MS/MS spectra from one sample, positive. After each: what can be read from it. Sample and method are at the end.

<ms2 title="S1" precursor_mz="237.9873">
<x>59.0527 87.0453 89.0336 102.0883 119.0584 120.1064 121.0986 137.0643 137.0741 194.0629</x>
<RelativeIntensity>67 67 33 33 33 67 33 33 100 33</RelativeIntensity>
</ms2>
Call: Reads as inorganic or metal-containing ion. A better scan would help confirm this. Retention 4.7 min.

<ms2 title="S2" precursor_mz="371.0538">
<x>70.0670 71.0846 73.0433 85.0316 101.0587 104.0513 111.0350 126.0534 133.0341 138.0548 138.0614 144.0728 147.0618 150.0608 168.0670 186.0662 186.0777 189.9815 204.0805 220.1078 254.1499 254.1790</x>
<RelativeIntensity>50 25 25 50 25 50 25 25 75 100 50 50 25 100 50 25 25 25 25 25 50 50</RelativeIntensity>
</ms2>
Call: Small ions: 71.0846 C5H11+. Retention 4.7 min.

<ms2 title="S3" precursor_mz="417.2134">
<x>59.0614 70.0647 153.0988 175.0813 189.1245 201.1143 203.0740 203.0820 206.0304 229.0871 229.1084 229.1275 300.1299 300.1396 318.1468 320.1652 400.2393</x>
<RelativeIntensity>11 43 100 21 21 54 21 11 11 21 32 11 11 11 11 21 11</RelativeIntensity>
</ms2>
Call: Ranked ion formulas (unconfirmed): C21H29N4O5+ (92% of fragment height). Small ions: 70.0647 C4H8N+, 59.0614 C2H7N2+. Retention 4.7 min.

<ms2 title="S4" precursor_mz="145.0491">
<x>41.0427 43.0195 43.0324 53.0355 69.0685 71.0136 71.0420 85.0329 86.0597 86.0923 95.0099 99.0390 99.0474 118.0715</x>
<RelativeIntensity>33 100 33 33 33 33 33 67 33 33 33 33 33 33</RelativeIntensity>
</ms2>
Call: Ion formula C6H9O4+; adduct and structure open. Much of the strong signal is not assigned to this ion. Retention 4.7 min.

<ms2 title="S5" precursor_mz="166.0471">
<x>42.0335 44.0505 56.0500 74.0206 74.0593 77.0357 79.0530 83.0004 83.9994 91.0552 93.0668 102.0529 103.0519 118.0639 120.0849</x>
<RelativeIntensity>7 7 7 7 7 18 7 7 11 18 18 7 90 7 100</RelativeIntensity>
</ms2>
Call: Best ion formula, uncertain: C6H9NNaO3+. Another ion of the same compound would help confirm this. Much of the strong signal is not assigned to this ion. Retention 4.7 min.

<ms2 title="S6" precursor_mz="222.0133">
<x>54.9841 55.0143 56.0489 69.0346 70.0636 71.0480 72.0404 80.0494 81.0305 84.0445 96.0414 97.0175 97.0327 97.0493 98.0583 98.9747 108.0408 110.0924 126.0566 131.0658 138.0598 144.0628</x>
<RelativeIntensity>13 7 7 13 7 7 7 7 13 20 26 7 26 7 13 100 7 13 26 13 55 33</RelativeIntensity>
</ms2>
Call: Small ions: 70.0636 C4H8N+. Retention 4.7 min.

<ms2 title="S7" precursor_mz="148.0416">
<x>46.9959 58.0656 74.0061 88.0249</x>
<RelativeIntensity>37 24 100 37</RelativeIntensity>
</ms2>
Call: Ion C5H10NO2S+, likely [M+H]+ of C5H9NO2S; structure open. Likely class: Carboxylic acids and derivatives. A better scan would help confirm this. Retention 4.7 min.
Peaks: m/z 46.9959 CH3S+; m/z 58.0656 C3H8N+ (C2H2O2S lost); m/z 74.0061 C2H4NS+ (C3H6O2 lost)

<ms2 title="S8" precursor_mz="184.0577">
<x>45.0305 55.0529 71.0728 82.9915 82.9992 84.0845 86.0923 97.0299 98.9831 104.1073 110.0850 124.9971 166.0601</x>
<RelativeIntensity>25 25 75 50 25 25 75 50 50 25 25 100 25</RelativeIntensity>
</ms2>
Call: Ion formula C6H11NNaO4+; adduct and structure open. Another ion of the same compound would help confirm this. Much of the strong signal is not assigned to this ion. Retention 4.7 min.

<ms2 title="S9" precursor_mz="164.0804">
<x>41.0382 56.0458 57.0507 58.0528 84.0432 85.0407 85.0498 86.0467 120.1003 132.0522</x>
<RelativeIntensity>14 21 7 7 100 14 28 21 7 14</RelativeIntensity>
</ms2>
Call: Ranked ion formulas (unconfirmed): C8H10N3O+ (57% of fragment height). Small ions: 85.0407 C3H5N2O+, 41.0382 C3H5+. The spectrum may be mixed. Retention 4.7 min.

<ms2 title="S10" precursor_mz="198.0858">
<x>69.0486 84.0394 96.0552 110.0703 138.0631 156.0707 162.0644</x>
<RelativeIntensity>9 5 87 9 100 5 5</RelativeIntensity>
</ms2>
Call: Best ion formula, uncertain: C8H12N3O3+. The call may need more than this one scan. Much of the strong signal is not assigned to this ion. Retention 4.7 min.

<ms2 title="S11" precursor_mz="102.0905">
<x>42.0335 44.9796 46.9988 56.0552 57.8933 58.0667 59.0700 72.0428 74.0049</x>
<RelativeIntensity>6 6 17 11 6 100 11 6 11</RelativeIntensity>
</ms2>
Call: Best ion formula, uncertain: C5H12NO+. Another ion of the same compound would help confirm this. Much of the strong signal is not assigned to this ion. Retention 4.7 min.

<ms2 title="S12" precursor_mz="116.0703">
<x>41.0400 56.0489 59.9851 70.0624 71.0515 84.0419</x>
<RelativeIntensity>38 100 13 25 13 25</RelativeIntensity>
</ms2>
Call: Ion C5H10NO2+, likely [M+H]+ of C5H9NO2; structure open. Retention 4.7 min.

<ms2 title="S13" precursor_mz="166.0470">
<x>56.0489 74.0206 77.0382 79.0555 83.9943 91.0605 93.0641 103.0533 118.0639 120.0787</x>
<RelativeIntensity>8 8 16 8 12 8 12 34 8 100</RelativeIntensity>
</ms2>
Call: Best ion formula, uncertain: C6H9NNaO3+. Another ion of the same compound would help confirm this. Much of the strong signal is not assigned to this ion. Retention 4.7 min.

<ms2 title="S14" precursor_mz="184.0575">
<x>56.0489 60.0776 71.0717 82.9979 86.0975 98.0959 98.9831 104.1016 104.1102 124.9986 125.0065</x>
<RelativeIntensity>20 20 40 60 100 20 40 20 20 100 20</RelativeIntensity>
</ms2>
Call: Ion formula C6H11NNaO4+; adduct and structure open. Another ion of the same compound would help confirm this. Much of the strong signal is not assigned to this ion. Retention 4.7 min.

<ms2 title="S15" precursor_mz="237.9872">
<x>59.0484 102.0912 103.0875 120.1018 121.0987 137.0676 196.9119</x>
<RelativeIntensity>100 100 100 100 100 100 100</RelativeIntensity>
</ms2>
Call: Reads as inorganic or metal-containing ion. A better scan would help confirm this. Retention 4.7 min.

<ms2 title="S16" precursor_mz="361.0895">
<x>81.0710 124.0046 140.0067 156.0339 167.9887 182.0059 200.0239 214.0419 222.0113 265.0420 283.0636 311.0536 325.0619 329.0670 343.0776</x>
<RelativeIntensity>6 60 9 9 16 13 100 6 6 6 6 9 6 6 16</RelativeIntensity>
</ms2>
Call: Neutral losses: H2O to 343.0776. Small ions: 81.0710 C6H9+. Retention 4.7 min.

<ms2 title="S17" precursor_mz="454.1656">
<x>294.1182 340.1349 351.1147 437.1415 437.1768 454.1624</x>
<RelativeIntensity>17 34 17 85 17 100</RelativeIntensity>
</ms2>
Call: Ranked ion formulas (unconfirmed): C21H28NO10+ (85% of fragment height); C28H25ClN3O+ (85% of fragment height). Neutral losses: NH3 to 437.1415. Retention 4.7 min.

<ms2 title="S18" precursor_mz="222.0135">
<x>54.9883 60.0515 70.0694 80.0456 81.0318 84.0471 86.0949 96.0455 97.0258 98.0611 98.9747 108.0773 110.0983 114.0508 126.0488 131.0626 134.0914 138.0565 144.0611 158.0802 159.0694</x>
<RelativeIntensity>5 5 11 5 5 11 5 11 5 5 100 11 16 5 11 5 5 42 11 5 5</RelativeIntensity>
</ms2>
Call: No confident match or formula. Retention 4.7 min.

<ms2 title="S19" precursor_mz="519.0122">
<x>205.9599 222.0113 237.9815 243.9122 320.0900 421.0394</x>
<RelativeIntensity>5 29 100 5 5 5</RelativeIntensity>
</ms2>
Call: Reads as inorganic or metal-containing ion. Retention 4.7 min.

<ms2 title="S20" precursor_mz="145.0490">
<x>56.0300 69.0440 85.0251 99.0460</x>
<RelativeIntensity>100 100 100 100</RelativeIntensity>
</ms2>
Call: Best ion formula, uncertain: C6H9O4+. Much of the strong signal is not assigned to this ion. Retention 4.8 min.

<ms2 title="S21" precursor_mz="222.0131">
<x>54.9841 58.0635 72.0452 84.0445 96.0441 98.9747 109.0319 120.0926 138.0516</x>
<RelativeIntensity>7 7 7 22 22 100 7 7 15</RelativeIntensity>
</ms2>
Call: Unassigned. Retention 4.8 min.

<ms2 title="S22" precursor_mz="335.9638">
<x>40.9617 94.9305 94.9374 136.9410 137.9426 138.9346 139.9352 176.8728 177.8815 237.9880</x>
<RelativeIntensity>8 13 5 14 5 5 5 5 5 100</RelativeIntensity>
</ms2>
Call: Reads as inorganic or metal-containing ion. Retention 4.8 min.

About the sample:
Source: Homo sapiens
Instrument: ABI Sciex 6600 TripleTOF
Material: Cultured cells
Strain: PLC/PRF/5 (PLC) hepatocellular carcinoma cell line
Genotype: wild type
This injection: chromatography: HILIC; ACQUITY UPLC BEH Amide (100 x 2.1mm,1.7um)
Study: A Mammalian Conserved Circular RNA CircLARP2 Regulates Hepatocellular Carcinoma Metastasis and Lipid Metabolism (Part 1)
